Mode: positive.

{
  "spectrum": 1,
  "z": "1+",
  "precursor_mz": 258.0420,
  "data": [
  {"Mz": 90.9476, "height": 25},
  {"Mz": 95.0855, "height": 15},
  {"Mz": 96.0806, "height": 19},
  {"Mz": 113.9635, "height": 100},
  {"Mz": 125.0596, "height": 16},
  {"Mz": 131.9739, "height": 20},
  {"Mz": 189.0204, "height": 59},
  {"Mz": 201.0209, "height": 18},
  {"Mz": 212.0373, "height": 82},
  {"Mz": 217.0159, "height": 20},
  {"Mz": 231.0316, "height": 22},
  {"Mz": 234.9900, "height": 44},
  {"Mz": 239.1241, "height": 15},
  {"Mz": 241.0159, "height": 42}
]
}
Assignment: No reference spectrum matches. No formula scored well. Precursor loses NH3 to 241.0159, HCN to 231.0316, CH2O2 to 212.0373. Fragments with one fitting formula: 96.0806 C6H10N+, 95.0855 C7H11+. Retention time: 82 s.

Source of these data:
Acquired on: Q Exactive
This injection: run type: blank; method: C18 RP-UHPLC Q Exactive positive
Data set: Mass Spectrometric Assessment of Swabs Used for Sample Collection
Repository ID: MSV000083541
